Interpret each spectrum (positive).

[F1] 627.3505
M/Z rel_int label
627.350 209 C32H47N6O7+ (precursor)
624.034 93
530.298 95 C27H40N5O6+ loss of C5H7NO
384.234 210
383.231 1000
337.225 57
287.182 58
286.179 395 C18H24NO2+
245.132 181 C19H17+
230.161 88
229.158 731 C16H21O+
217.138 204
155.086 225 C12H11+
70.072 70
-> Likely Isoleucine, L-prolyl-phenylalanyl-prolylglycyl-prolyl-, CCC(C)C(NC(=O)C1CCCN1C(=O)CNC(=O)C1CCCN1C(=O)C(Cc1ccccc1)NC(=O)C1CCCN1)C(=O)O or a close isomer (C32H46N6O7, [M+H]+). Likely class: Polypeptides. Confidence 0.71. Retention time: 210 s.
Chance of each structure for C32H46N6O7 [M+H]+: Isoleucine, L-prolyl-phenylalanyl-prolylglycyl-prolyl-, CCC(C)C(NC(=O)C1CCCN1C(=O)CNC(=O)C1CCCN1C(=O)C(Cc1ccccc1)NC(=O)C1CCCN1)C(=O)O 0.71; CC(C)CC(NC(=O)C1CCCN1C(=O)CNC(=O)C1CCCN1C(=O)C(Cc1ccccc1)NC(=O)C1CCCN1)C(=O)O (in silico) 0.03; something else 0.26

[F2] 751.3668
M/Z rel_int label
751.366 1000 C38H51N6O10+ (precursor)
588.308 161
490.241 224
489.236 966
461.240 190
360.196 314
326.174 520
263.142 785
261.126 529
233.131 268 C18H17+
215.143 395 C15H19O+
197.131 182 C15H17+
166.090 249
70.072 171
-> Likely CC(C)C(NC(=O)C1CCCN1C(=O)C(N)Cc1ccc(O)cc1)C(=O)NC(CCC(=O)O)C(=O)N1CCCC1C(=O)NC(Cc1ccccc1)C(=O)O or a close isomer (C38H50N6O10, [M+H]+). Likely class: Carboxylic acids and derivatives. Confidence 0.75. Retention time: 211 s.
Chance of each structure for C38H50N6O10 [M+H]+: CC(C)C(NC(=O)C1CCCN1C(=O)C(N)Cc1ccc(O)cc1)C(=O)NC(CCC(=O)O)C(=O)N1CCCC1C(=O)NC(Cc1ccccc1)C(=O)O 0.75; something else 0.25

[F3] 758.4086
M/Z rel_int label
758.409 113 C37H56N7O10+ (precursor)
589.307 127
588.304 359
491.251 82
415.236 47
387.242 48
345.187 183
344.184 1000
268.169 117 C18H22NO+
247.132 47
245.131 139 C19H17+
227.106 241 C15H15O2+
217.137 177
199.112 71 C14H15O+
-> C37H56N7O10+; most likely C37H55N7O10 as [M+H]+. No structure assigned. Likely class: Carboxylic acids and derivatives. Confidence 0.88. Retention time: 212 s.
Chance of each structure for C37H55N7O10 [M+H]+: CC(NC(=O)C(N)C(C)C)C(=O)N1CCCC1C(=O)NC(Cc1ccccc1)C(=O)N1CCCC1C(=O)NC(CCC(=O)O)C(=O)NC(C(=O)O)C(C)C (in silico) 0.22; something else 0.78

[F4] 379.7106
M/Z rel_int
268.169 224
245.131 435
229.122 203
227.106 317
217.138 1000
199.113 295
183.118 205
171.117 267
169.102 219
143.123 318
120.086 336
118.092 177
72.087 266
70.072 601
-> Not annotated. Retention time: 212 s.

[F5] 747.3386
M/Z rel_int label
747.340 1000 C30H51N8O12S+ (precursor)
358.118 58
357.113 321
260.064 47
245.172 110
244.169 970 C16H22NO+
244.136 82
232.070 57
229.158 58 C16H21O+
226.156 79
215.144 58 C15H19O+
147.116 86 C11H15+
129.108 60
70.072 97
-> Tentative composition C30H51N8O12S+. The call may need more than this one scan. Confidence 0.55. Retention time: 216 s.

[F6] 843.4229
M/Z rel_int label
843.422 1000 C38H60N8NaO12+ (precursor)
745.358 10
744.355 38
604.356 13
603.350 44
550.286 7
437.208 11
397.208 7
244.133 11
229.159 15 C16H21O+
215.139 14 C10H19N2O3+
169.137 9
155.087 7
70.072 7
-> C38H60N8NaO12+; most likely C38H60N8O12 as [M+Na]+. No structure assigned. This ion alone may not settle the call. Confidence 0.85. Retention time: 217 s.

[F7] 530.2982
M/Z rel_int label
467.743 91
419.216 59 C22H31N2O6+ loss of C5H9N3
396.715 50
396.213 99 C19H30N3O6+ loss of C8H10N2
376.224 50 C20H30N3O4+ loss of C7H10N2O2
284.141 81
230.162 142
229.159 1000 C16H21O+
217.139 56
156.088 59
155.086 449 C12H11+
127.091 297
120.086 64
70.072 144
-> Tentatively CCC(C)C(NC(=O)C1CCCN1C(=O)C(Cc1ccccc1)NC(=O)C1CCCN1C(=O)CN)C(=O)O or a related isomer (C27H39N5O6, [M+H]+). Likely class: Polypeptides. Confidence 0.52. Retention time: 219 s.
Chance of each structure for C27H39N5O6 [M+H]+: CCC(C)C(NC(=O)C1CCCN1C(=O)C(Cc1ccccc1)NC(=O)C1CCCN1C(=O)CN)C(=O)O 0.20; CC(C)CC(NC(=O)C1CCCN1C(=O)C(Cc1ccccc1)NC(=O)C1CCCN1C(=O)CN)C(=O)O 0.13; something else 0.67

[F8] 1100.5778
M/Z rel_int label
1100.578 1000 C55H78N11O13+ (precursor)
872.472 73
871.475 149
839.448 169
838.445 332
609.341 132
595.328 291
594.325 883
440.252 59
365.220 307
360.194 61
337.227 148 C22H29N2O+
245.132 60
230.117 111
-> Composition C55H78N11O13+; not identified further. Confidence 0.98. Retention time: 221 s.

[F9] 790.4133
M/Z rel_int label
790.413 854 C41H56N7O9+ (precursor)
627.348 84
530.298 146
408.192 95
384.234 219
383.231 1000
286.179 288
261.126 224
245.131 70 C19H17+
233.131 183
230.162 84
229.158 481
155.085 132 C12H11+
136.079 77
-> Likely CCC(C)C(NC(=O)C1CCCN1C(=O)CNC(=O)C1CCCN1C(=O)C(Cc1ccccc1)NC(=O)C1CCCN1C(=O)C(N)Cc1ccc(O)cc1)C(=O)O or a close isomer (C41H55N7O9, [M+H]+). Confidence 0.71. Retention time: 225 s.
Chance of each structure for C41H55N7O9 [M+H]+: CCC(C)C(NC(=O)C1CCCN1C(=O)CNC(=O)C1CCCN1C(=O)C(Cc1ccccc1)NC(=O)C1CCCN1C(=O)C(N)Cc1ccc(O)cc1)C(=O)O 0.71; something else 0.29

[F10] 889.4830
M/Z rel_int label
889.483 260 C46H65N8O10+ (precursor)
628.354 133
627.351 354
530.298 45
399.205 55
384.234 206
383.231 1000
360.193 79
286.179 115
263.142 88
245.132 93
235.148 42 C18H19+
229.158 247 C16H21O+
217.137 84
-> Tentatively CCC(C)C(NC(=O)C1CCCN1C(=O)CNC(=O)C1CCCN1C(=O)C(Cc1ccccc1)NC(=O)C1CCCN1C(=O)C(Cc1ccc(O)cc1)NC(=O)C(N)C(C)C)C(=O)O or a related isomer (C46H64N8O10, [M+H]+). Likely class: Carboxylic acids and derivatives. Confidence 0.51. Retention time: 230 s.
Chance of each structure for C46H64N8O10 [M+H]+: CCC(C)C(NC(=O)C1CCCN1C(=O)CNC(=O)C1CCCN1C(=O)C(Cc1ccccc1)NC(=O)C1CCCN1C(=O)C(Cc1ccc(O)cc1)NC(=O)C(N)C(C)C)C(=O)O 0.38; something else 0.62

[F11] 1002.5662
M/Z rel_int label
1002.567 442 C52H76N9O11+ (precursor)
791.413 82
790.410 148
628.347 176
627.353 475
620.345 62
473.279 85
384.235 196
383.229 1000
286.182 75
245.131 64
229.157 239 C11H21N2O3+
217.136 71
185.168 64
-> C52H76N9O11+; most likely C52H75N9O11 as [M+H]+. No structure assigned. Confidence 0.87. Retention time: 237 s.

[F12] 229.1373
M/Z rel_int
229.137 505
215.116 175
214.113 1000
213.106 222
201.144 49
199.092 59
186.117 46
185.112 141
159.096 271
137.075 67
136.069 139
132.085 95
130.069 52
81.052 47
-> Ranked ion formulas (unconfirmed): C11H21N2OS+ (score 0.19, explains 55%). Retention time: 262 s.

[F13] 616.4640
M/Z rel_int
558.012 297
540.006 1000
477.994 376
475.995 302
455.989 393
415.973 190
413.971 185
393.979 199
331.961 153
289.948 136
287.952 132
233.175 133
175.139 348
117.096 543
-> Tentative composition C30H66NO11+. A better scan would help confirm this. Some main peaks are unassigned, so the spectrum may be mixed. Retention time: 295 s.

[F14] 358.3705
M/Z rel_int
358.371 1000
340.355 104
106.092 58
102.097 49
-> Composition C22H48NO2+; not identified further. A better scan would help confirm this. Retention time: 355 s.

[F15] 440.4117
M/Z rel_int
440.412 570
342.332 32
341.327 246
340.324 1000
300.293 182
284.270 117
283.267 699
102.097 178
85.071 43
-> Composition C27H54NO3+; not identified further. A better scan would help confirm this. Retention time: 357 s.

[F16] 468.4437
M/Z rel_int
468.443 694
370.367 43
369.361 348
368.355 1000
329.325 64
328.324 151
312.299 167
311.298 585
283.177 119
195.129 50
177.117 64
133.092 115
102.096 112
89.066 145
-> Composition C29H58NO3+; not identified further. A better scan would help confirm this. Retention time: 377 s.

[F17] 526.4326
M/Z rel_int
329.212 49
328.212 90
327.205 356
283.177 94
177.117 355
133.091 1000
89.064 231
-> Tentative composition C27H60NO8+. The call may need more than this one scan. Some main peaks are unassigned, so the spectrum may be mixed. Retention time: 395 s.

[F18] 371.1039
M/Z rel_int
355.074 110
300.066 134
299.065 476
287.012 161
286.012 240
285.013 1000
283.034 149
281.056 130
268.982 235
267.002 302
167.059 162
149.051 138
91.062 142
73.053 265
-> Likely siloxane background ion. Confidence 0.95. Retention time: 431 s.

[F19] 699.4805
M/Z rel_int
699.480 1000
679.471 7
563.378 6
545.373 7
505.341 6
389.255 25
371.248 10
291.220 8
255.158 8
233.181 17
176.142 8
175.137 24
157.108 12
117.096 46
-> Likely siloxane background ion. A better scan would help confirm this. Confidence 0.89. Retention time: 448 s.

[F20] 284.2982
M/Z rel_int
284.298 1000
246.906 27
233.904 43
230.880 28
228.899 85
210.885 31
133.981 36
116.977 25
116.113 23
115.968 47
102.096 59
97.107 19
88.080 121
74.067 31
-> Likely inorganic or metal-containing ion. A better scan would help confirm this. Confidence 0.78. Retention time: 449 s.

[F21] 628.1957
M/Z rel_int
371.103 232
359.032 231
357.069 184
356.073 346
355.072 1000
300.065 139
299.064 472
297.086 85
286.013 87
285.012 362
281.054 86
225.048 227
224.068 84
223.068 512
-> Likely siloxane background ion. Confidence 0.95. Retention time: 457 s.

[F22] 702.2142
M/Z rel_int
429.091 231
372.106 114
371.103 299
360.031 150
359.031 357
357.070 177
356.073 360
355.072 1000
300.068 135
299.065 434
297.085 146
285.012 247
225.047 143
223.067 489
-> Likely siloxane background ion. Confidence 0.95. Retention time: 483 s.

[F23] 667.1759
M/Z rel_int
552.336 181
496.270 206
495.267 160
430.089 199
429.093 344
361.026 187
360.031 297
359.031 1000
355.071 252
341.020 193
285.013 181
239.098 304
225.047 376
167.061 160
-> Likely siloxane background ion. Confidence 0.95. Retention time: 484 s.

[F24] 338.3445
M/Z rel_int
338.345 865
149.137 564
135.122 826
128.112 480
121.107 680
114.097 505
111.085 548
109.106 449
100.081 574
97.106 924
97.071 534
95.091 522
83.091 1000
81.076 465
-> No annotation. Retention time: 485 s.

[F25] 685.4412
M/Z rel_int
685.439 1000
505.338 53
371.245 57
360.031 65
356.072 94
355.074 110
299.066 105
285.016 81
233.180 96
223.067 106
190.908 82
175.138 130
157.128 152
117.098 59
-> Composition C42H63NaO4P+; not identified further. This ion alone may not settle the call. Retention time: 487 s.

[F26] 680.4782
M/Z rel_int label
678.409 146
677.407 343
665.467 68
664.461 311
663.455 633 C42H64O4P+ loss of NH3
608.394 293
607.391 781 C38H56O4P+ loss of C4H11N
553.338 77
552.332 321
551.332 1000 C34H48O4P+ loss of C8H19N
496.266 278
495.266 780 C30H40O4P+ loss of C12H27N
439.198 127
117.095 65
-> [M+NH4]+ of C42H63O4P; best candidate, uncertain: Tris(2,4-di-tert-butylphenyl)phosphate, CC(C)(C)c1ccc(OP(=O)(Oc2ccc(C(C)(C)C)cc2C(C)(C)C)Oc2ccc(C(C)(C)C)cc2C(C)(C)C)c(C(C)(C)C)c1. Likely class: Organic phosphoric acids and derivatives. Confidence 0.69. Retention time: 504 s.
Chance of each structure for C42H63O4P [M+NH4]+: Tris(2,4-di-tert-butylphenyl)phosphate, CC(C)(C)c1ccc(OP(=O)(Oc2ccc(C(C)(C)C)cc2C(C)(C)C)Oc2ccc(C(C)(C)C)cc2C(C)(C)C)c(C(C)(C)C)c1 0.69; something else 0.31

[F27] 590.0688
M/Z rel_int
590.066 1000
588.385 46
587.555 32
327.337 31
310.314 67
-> Likely inorganic or metal-containing ion. A better scan would help confirm this. Confidence 0.78. Retention time: 515 s.

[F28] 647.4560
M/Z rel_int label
647.458 1000 C42H64O3P+ (precursor)
441.299 133
347.181 178 C27H23+
189.164 62 C14H21+
147.118 52
-> Tentative composition C42H64O3P+. Likely class: Benzene and substituted derivatives. Confidence 0.78. Retention time: 520 s.
Chance of each structure for C42H63O3P [M+H]+: Irgafos 168, CC(C)(C)c1ccc(OP(Oc2ccc(C(C)(C)C)cc2C(C)(C)C)Oc2ccc(C(C)(C)C)cc2C(C)(C)C)c(C(C)(C)C)c1 0.10; tris(4-octylphenyl) phosphite, CCCCCCCCc1ccc(OP(Oc2ccc(CCCCCCCC)cc2)Oc2ccc(CCCCCCCC)cc2)cc1 0.07; CC(C)(C)c1cc(P(c2cc(C(C)(C)C)c(O)c(C(C)(C)C)c2)c2cc(C(C)(C)C)c(O)c(C(C)(C)C)c2)cc(C(C)(C)C)c1O 0.05; tris(3,5-ditert-butylphenyl) phosphite, CC(C)(C)c1cc(OP(Oc2cc(C(C)(C)C)cc(C(C)(C)C)c2)Oc2cc(C(C)(C)C)cc(C(C)(C)C)c2)cc(C(C)(C)C)c1 0.03; something else 0.75

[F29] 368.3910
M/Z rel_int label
368.391 1000 C24H50NO+ (precursor)
349.323 11
313.331 40
312.329 125 C20H42NO+ loss of C4H8
257.271 10
256.266 64 C16H34NO+ loss of C8H16
130.164 130
-> C24H50NO+; most likely C24H49NO as [M+H]+. No structure assigned. Likely class: Fatty Acyls. Confidence 0.99. Retention time: 533 s.
Chance of each structure for C24H49NO [M+H]+: N,N-dibutylhexadecanamide, CCCCCCCCCCCCCCCC(=O)N(CCCC)CCCC 0.29; CCCCCCCCCCCCCCCC(=O)N(CC(C)C)CC(C)C (in silico) 0.10; something else 0.61

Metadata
Source: Staphylococcus aureus
Mass spectrometer: maXis
Preparation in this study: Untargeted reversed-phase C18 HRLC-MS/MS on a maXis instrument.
Medium: CA-MHB
Method: RP-C18 untargeted HRLC-MS/MS, maXis
Title: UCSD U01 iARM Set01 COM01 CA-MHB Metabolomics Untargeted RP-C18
Keywords: UCSD U01
